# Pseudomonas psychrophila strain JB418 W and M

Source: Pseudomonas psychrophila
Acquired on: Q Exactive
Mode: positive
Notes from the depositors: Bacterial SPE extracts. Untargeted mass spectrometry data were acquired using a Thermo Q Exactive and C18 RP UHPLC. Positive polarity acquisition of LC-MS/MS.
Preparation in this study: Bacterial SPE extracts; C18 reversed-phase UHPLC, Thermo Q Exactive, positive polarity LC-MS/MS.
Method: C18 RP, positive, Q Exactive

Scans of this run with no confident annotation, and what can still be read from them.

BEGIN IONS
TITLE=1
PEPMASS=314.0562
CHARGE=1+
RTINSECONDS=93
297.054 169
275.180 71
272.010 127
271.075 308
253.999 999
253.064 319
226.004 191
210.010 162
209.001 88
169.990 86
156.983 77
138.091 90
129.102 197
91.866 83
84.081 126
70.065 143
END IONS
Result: Likely iron adduct ion: FeC11H18N2O5+. (p = 0.58)

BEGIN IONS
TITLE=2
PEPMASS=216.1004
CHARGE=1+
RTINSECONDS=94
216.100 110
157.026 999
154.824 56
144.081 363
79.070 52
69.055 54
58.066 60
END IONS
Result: Best ion formula, uncertain: C11H15NNaO2+. A better scan would help confirm this. (p = 0.84).
Peak formulas, by exact mass: m/z 58.066 C3H8N+ | m/z 144.081 C10H10N+ | m/z 157.026 C8H6NaO2+ | m/z 216.100 precursor

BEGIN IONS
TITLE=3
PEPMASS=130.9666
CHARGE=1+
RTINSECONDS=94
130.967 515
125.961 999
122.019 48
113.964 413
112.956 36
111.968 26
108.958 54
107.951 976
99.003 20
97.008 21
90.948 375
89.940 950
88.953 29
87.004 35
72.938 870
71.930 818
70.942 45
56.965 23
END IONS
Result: Likely inorganic or metal-containing ion. (p = 0.80)

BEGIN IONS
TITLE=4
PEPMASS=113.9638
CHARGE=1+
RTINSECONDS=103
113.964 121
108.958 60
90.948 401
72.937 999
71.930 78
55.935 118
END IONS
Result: Likely inorganic or metal-containing ion. (p = 0.80)

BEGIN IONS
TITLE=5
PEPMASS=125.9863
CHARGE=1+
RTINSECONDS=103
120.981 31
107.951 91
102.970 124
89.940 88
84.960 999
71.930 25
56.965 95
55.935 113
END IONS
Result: Likely calcium adduct ion: CaC3H4NO2+. (p = 0.65)

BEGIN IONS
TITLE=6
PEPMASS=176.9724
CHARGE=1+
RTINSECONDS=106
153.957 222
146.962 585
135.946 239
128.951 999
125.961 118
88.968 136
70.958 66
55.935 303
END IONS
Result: Likely inorganic or metal-containing ion. (p = 0.80)

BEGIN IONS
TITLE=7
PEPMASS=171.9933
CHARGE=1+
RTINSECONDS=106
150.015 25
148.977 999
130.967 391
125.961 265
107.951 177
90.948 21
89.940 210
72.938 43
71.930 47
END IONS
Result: Likely inorganic or metal-containing ion. (p = 0.80)

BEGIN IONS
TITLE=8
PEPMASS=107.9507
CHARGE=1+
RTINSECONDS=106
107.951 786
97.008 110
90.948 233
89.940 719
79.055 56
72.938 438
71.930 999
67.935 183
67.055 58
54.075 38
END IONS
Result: Likely inorganic or metal-containing ion. (p = 0.80)

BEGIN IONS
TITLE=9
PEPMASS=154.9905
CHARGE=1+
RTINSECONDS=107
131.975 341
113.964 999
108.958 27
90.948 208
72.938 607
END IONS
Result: Likely inorganic or metal-containing ion. (p = 0.80)

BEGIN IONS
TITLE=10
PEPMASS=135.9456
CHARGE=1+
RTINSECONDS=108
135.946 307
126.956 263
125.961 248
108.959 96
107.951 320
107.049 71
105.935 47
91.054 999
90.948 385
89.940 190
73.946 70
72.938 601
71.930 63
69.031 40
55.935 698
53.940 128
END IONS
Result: Likely inorganic or metal-containing ion. (p = 0.80)

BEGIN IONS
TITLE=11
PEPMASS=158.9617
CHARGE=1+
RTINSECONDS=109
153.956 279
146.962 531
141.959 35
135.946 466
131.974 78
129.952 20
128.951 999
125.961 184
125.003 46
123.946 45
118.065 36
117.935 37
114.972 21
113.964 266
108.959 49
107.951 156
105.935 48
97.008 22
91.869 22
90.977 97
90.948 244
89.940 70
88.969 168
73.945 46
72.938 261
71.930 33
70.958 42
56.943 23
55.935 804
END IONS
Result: Likely inorganic or metal-containing ion. (p = 0.80)

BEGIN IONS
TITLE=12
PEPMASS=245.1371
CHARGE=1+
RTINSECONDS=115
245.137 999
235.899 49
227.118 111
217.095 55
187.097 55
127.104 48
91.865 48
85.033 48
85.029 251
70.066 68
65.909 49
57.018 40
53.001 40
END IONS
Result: Low-mass fragments fit 85.029 C4H5O2+, 70.066 C4H8N+.

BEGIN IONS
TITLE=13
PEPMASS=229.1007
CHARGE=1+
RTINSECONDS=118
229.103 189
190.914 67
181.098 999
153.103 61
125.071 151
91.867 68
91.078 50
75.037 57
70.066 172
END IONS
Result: [M+H]+ of C10H16N2O2S; a weak lead is cyclo(methionylpropyl), CSCCC1NC(=O)C2CCCN2C1=O or something close to it. (p = 0.58).
Structure candidates for C10H16N2O2S [M+H]+, most likely first: cyclo(methionylpropyl), CSCCC1NC(=O)C2CCCN2C1=O, p=58% | something else, p=42%
Peak formulas, by exact mass: m/z 70.066 C4H8N+ | m/z 125.071 C6H9N2O+ | m/z 153.103 C8H13N2O+ | m/z 181.098 C9H13N2O2+ | m/z 229.103 precursor

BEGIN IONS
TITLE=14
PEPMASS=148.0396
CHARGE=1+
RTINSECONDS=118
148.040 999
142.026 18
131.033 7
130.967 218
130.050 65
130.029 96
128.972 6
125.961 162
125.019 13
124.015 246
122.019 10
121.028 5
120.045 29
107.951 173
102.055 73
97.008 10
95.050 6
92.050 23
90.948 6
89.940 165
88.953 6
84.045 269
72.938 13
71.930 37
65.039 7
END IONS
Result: The ion is C8H6NO2+. A better scan would help confirm this.

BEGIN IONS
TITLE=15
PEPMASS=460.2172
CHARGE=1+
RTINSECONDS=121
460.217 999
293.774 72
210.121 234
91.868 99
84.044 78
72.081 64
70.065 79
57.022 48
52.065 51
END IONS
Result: Best ion formula, uncertain: C20H31N5NaO6+. A better scan would help confirm this. (p = 0.80).
Peak formulas, by exact mass: m/z 70.065 C4H8N+ | m/z 72.081 C4H10N+ | m/z 84.044 C4H6NO+ | m/z 210.121 C8H17N3NaO2+ | m/z 460.217 precursor

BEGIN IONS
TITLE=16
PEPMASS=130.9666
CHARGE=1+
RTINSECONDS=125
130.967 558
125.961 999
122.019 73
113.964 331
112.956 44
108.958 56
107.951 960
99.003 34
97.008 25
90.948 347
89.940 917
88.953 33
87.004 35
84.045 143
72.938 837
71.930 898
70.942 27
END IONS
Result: Likely inorganic or metal-containing ion. (p = 0.80)
